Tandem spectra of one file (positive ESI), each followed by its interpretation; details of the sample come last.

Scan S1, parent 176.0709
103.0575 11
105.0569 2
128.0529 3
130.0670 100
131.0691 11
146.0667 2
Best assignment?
The ion is C10H10NO2+. This scan alone may not settle the call. tR 3.3 min.

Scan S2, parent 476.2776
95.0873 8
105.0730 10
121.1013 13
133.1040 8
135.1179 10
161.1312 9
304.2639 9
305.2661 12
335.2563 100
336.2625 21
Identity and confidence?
The ion is C23H43NO7P+. This scan alone may not settle the call. tR 5.4 min.

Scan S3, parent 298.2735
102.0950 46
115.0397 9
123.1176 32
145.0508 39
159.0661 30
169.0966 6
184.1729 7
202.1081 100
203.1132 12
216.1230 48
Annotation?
The ion is C18H36NO2+. Much of the strong signal is not assigned to this ion. tR 3.0 min.

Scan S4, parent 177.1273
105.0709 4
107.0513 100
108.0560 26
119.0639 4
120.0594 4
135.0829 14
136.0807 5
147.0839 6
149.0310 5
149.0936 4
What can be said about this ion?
Ion formula probably C12H17O+. This spectrum alone may not be enough to confirm it. Much of the strong signal is not assigned to this ion. tR 4.8 min.

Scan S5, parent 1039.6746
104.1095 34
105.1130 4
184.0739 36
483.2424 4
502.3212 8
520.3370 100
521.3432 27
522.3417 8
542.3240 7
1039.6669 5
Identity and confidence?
Ion formula probably C52H101N2O14P2+. Much of the strong signal is not assigned to this ion. tR 5.8 min.

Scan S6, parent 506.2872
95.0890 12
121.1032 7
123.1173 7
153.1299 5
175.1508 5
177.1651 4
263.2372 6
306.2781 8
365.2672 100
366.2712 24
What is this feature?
Ion formula probably C24H45NO8P+. This scan alone may not settle the call. tR 6.0 min.

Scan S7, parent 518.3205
104.1106 46
146.9819 35 C2H5NaO4P+
164.9954 6
184.0737 55
246.9890 5
257.2484 5 C16H33O2+
313.2755 35 C19H37O3+
459.2493 100 C21H41NaO7P+ (C3H9N lost)
460.2462 20 C20H40NNaO7P+ (C4H10 lost)
475.2140 6
Which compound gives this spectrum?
Tentatively the lipid LPC 16:0 (C24H50NO7P, [M+Na]+). (p = 0.68). tR 6.0 min.

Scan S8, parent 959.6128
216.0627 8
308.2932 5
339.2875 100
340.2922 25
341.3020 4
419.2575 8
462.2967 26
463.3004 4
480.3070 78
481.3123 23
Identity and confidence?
The ion is C46H93N2O14P2+. tR 6.1 min.

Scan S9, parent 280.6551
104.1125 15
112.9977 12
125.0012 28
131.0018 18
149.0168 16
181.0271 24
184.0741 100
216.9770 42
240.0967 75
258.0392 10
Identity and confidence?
Reads as inorganic or metal-containing ion. This scan alone may not settle the call. (p = 0.77). tR 6.1 min.

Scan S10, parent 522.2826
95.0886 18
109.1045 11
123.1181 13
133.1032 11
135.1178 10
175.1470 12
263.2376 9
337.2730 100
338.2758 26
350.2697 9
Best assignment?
The ion is C24H45NO9P+. This scan alone may not settle the call. tR 5.6 min.

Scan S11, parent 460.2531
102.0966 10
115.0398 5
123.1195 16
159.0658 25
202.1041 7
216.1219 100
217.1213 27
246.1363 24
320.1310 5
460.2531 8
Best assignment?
Ion formula probably C22H38NO9+. This scan alone may not settle the call. tR 2.9 min.

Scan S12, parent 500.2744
95.0866 8 C7H11+
120.9679 25
145.9985 6 C2H6NNaO3P+
164.0094 23 C2H8NNaO4P+
195.0027 7 C3H9NaO6P+
337.2714 100 C19H38NaO3+ (C4H6NO4P lost)
338.2760 21
359.2523 6
457.2325 23 C21H39NaO7P+ (C2H5N lost)
458.2384 9
What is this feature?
Probably LPE 18:2, C23H44NO7P, as [M+Na]+. (p = 0.89). tR 5.7 min.

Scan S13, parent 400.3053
95.0871 18 C7H11+
109.1022 17 C8H13+
123.1197 20
137.1348 21
144.1053 39
193.1949 60 C14H25+
211.2064 63 C14H27O+ (C8H15NO4 lost)
212.2125 10
257.2117 8 C15H29O3+ (C7H13NO2 lost)
400.3061 100 C22H42NO5+ (precursor)
Best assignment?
Ion formula probably C22H42NO5+. (p = 0.78). tR 4.6 min.

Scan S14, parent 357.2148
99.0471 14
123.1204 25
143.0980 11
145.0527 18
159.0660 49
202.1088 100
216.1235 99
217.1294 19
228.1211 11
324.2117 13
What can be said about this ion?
Probably not a sample metabolite as such: magnesium adduct ion, MgC17H34N2O2Cl+. (p = 0.51). tR 3.4 min.

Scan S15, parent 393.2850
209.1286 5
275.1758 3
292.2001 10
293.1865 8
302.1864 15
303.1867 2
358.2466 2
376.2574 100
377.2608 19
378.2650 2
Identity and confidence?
Ion formula probably C21H37N4O3+. Another ion of the same compound would help confirm this. tR 5.2 min.

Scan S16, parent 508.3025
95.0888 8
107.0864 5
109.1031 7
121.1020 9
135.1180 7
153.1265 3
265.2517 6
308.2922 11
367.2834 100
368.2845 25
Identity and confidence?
Ion formula probably C24H47NO8P+. This scan alone may not settle the call. tR 6.3 min.

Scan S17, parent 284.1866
95.0896 6
128.1046 5
145.0510 28 C6H9O4+ (C9H17N lost)
202.0777 8
202.1072 100 C9H16NO4+ (C6H10 lost)
203.1107 13
225.1081 5
228.1193 9
243.1429 9
282.2826 5
Annotation?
Ion formula probably C15H26NO4+. This scan alone may not settle the call. (p = 0.80). tR 3.0 min.

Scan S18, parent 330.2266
95.0890 9
108.0964 4
115.0407 14
116.1086 100 C6H14NO+
117.1078 8
123.1198 37
124.1180 3
139.0435 3
142.1246 8
330.2271 15 C17H32NO5+ (precursor)
Identity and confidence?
Ion C17H32NO5+, likely [M+H]+ of C17H31NO5; structure open. This scan alone may not settle the call. (p = 0.83). tR 2.8 min.

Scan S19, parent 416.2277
115.0419 8
123.1215 7
124.1224 6
145.0493 9 C6H9O4+
159.0659 25 C7H11O4+
202.1069 51
216.1231 100 C10H18NO4+
217.1223 8 C14H17O2+ (C6H17NO6 lost)
242.1375 6
416.2300 5 C20H34NO8+ (precursor)
What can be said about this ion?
Ion C20H34NO8+, likely [M+H]+ of C20H33NO8; structure open. This scan alone may not settle the call. (p = 0.84). tR 2.8 min.

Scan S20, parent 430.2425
99.0473 3
102.0926 5 C5H12NO+
115.0418 5
123.1185 10 C9H15+
159.0667 24 C7H11O4+
176.0928 3
216.1239 100 C10H18NO4+
217.1268 11
242.1390 5 C12H20NO4+ (C9H16O4 lost)
430.2428 6 C21H36NO8+ (precursor)
What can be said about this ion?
[M+H]+ of C21H35NO8, probably COC(=O)CCC(=O)OCCN1C(C)(C)CC(OC(=O)CCC(=O)OC)CC1(C)C. (p = 0.78). tR 3.3 min.
Chance of each structure for C21H35NO8 [M+H]+: 78% COC(=O)CCC(=O)OCCN1C(C)(C)CC(OC(=O)CCC(=O)OC)CC1(C)C; 22% not listed

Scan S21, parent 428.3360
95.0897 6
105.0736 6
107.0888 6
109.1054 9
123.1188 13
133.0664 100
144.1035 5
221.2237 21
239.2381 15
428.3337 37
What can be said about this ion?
Formula candidates: C24H46NO5+ (score 0.38, explains 39%). tR 5.1 min.

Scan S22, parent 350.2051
115.0445 9
123.1181 29 C9H15+
143.0943 13
145.0488 23
159.0654 18 C7H11O4+ (C11H17N3 lost)
202.1082 100 C9H16NO4+ (C9H12N2 lost)
203.1111 14
216.1232 49 C10H18NO4+ (C8H10N2 lost)
245.1509 10 C11H21N2O4+ (C7H7N lost)
324.2162 11
Annotation?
Ion formula probably C18H28N3O4+. This scan alone may not settle the call. (p = 0.72). tR 3.1 min.
Chance of each structure for C18H27N3O4 [M+H]+: 9% Ala-Phe-Leu, CC(C)CC(NC(=O)C(Cc1ccccc1)NC(=O)C(C)N)C(=O)O; 5% Ala-Phe-Ile, CCC(C)C(NC(=O)C(Cc1ccccc1)NC(=O)C(C)N)C(=O)O; 86% not listed

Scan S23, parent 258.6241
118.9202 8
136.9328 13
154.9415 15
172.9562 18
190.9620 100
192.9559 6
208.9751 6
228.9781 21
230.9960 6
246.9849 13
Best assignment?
Reads as inorganic or metal-containing ion. (p = 0.80). tR 5.7 min.

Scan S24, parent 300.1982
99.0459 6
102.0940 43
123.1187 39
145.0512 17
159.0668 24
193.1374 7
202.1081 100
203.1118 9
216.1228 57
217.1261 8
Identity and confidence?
Probably not a sample metabolite as such: magnesium adduct ion, MgC12H31NO4Na+. (p = 0.56). tR 2.9 min.

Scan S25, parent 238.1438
109.0670 8
109.1043 4
121.0902 4
135.1063 5
136.1118 17 C9H14N+ (C4H6O3 lost)
148.0759 9 C9H10NO+ (C4H10O2 lost)
149.0873 4
178.1231 100 C11H16NO+ (C2H4O2 lost)
179.1243 11
238.1436 11 C13H20NO3+ (precursor)
What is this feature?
Ion C13H20NO3+, likely [M+H]+ of C13H19NO3; structure open. This scan alone may not settle the call. (p = 0.83). tR 4.7 min.

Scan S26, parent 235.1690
107.0490 4
123.0460 6
135.0838 4
163.0745 8
179.1066 100 C11H15O2+ (C4H8 lost)
180.1087 14
191.0999 3
219.1369 4
220.1465 3
235.1690 82 C15H23O2+ (precursor)
Identity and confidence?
Ion C15H23O2+, likely [M+H]+ of C15H22O2; structure open. This scan alone may not settle the call. (p = 0.90). tR 6.1 min.

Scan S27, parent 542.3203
146.9831 100 C2H5NaO4P+
164.9957 10
184.0734 9
240.1022 9
337.2720 76 C19H38NaO3+
338.2816 16
359.2589 8
483.2499 48 C23H41NaO7P+ (C3H9N lost)
484.2476 16 C22H40NNaO7P+ (C4H10 lost)
542.3176 16
Best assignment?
Ion C26H50NNaO7P+, likely [M+Na]+ of C26H50NO7P; structure open. (p = 0.97). tR 5.8 min.

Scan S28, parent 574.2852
99.0516 9
159.0657 33 C7H11O4+
202.1026 10
216.1246 100 C10H18NO4+
217.1326 9
218.1328 7
222.9289 7
223.0983 8 C12H15O4+
360.1635 40
572.0256 9
Identity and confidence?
Ion formula probably C27H44NO12+. This scan alone may not settle the call. (p = 0.76). tR 3.8 min.

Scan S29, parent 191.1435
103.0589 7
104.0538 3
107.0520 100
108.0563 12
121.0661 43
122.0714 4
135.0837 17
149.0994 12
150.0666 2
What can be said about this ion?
Ion formula probably C13H19O+. This spectrum alone may not be enough to confirm it. Much of the strong signal is not assigned to this ion. tR 5.2 min.

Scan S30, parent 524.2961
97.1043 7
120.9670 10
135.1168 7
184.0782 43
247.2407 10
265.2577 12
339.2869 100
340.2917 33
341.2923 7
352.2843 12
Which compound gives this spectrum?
The ion is C24H47NO9P+. This scan alone may not settle the call. tR 5.9 min.

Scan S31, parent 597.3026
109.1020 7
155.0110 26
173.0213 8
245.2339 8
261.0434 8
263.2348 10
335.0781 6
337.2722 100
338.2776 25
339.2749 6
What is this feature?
Ion formula probably C27H50O12P+. This scan alone may not settle the call. tR 5.6 min.

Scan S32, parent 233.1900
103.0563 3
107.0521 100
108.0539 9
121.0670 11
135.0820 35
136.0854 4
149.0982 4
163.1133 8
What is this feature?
Ion formula probably C16H25O+. This scan alone may not settle the call. Much of the strong signal is not assigned to this ion. tR 6.3 min.

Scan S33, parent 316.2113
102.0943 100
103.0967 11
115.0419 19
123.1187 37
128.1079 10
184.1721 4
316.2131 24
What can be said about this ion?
Ion formula probably C16H30NO5+. This scan alone may not settle the call. Much of the strong signal is not assigned to this ion. tR 2.3 min.

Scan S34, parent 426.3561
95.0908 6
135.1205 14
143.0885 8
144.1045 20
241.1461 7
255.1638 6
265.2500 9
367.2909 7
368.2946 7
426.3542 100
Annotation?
Unknown. tR 6.5 min.

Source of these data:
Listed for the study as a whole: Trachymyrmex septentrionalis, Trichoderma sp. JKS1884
Acquired on: maXis
Sample metadata: material: ants; time: day 2; treatment: Trichoderma sp. JKS1884; extract: dichloromethane:methanol 2:1
Title: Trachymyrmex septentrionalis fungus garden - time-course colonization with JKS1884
